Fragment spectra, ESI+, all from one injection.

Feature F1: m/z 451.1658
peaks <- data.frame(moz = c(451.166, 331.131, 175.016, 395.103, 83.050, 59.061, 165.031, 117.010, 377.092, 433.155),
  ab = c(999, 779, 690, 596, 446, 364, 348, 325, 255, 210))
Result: Ion formula probably C19H33O8P2+. It comes off at 1.9 min.
Fragment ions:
- 451.166 = precursor
- 433.155 = C19H31O7P2+ (H2O lost)
- 395.103 = C15H25O8P2+ (C4H8 lost)
- 377.092 = C15H23O7P2+ (C4H10O lost)
- 175.016 = C6H8O4P+
- 165.031 = C5H10O4P+
- 83.050 = C5H7O+

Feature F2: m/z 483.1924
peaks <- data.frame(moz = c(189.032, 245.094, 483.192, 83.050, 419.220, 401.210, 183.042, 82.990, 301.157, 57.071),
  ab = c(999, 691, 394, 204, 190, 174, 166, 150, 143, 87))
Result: Reads as metal adduct ion. It comes off at 1.9 min.

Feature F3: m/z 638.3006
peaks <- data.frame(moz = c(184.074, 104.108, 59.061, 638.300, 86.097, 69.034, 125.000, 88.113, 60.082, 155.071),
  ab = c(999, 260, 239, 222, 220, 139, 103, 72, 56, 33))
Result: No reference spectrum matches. No confident formula. Fragments with one fitting formula: 104.108 C5H14NO+, 88.113 C5H14N+, 86.097 C5H12N+, 60.082 C3H10N+, 59.061 C2H7N2+. It comes off at 1.9 min.

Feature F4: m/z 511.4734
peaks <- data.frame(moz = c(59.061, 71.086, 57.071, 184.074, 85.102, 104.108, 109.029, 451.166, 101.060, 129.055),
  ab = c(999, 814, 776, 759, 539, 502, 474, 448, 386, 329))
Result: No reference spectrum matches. No confident formula. Fragments with one fitting formula: 104.108 C5H14NO+, 85.102 C6H13+, 71.086 C5H11+, 59.061 C2H7N2+, 57.071 C4H9+. It comes off at 2.0 min.

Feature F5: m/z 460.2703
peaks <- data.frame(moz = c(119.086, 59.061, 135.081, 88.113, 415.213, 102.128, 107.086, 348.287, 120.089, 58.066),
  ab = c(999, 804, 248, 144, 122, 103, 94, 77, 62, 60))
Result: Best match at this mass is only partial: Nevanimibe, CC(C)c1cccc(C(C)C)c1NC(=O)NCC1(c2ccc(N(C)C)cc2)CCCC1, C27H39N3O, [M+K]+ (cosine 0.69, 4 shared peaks). No confident formula. Precursor loses C2H7N to 415.213. Fragments with one fitting formula: 119.086 C9H11+, 107.086 C8H11+, 102.128 C6H16N+, 88.113 C5H14N+, 59.061 C2H7N2+, 58.066 C3H8N+. It comes off at 2.0 min.

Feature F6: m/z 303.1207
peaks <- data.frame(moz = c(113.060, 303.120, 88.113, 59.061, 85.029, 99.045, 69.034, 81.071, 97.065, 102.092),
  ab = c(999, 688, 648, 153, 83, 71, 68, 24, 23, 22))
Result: Ion formula probably C15H20NaO5+. Another ion of the same compound would help confirm this. It comes off at 2.0 min.
Fragment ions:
- 303.120 = precursor
- 113.060 = C6H9O2+ (C9H11NaO3 lost)
- 99.045 = C5H7O2+
- 85.029 = C4H5O2+
- 69.034 = C4H5O+

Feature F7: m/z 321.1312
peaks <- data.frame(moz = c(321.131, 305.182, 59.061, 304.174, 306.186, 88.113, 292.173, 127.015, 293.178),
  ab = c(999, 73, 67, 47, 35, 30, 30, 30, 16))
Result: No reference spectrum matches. No confident formula. Fragments with one fitting formula: 88.113 C5H14N+, 59.061 C2H7N2+. It comes off at 2.0 min.

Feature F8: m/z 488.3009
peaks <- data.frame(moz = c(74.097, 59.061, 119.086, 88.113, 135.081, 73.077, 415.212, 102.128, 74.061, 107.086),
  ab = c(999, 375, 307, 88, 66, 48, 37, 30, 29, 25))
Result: Ion formula probably C26H43NNaO6+. Another ion of the same compound would help confirm this. It comes off at 2.0 min.
Fragment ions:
- 135.081 = C9H11O+
- 119.086 = C9H11+
- 88.113 = C5H14N+
- 74.097 = C4H12N+

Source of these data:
Organism: Homo sapiens
Acquired on: Q-Exactive
Preparation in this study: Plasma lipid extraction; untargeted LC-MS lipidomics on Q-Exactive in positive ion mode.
Clinical group: early-stage lung cancer
Method: positive mode LC-MS, Q-Exactive
Material: plasma
Project: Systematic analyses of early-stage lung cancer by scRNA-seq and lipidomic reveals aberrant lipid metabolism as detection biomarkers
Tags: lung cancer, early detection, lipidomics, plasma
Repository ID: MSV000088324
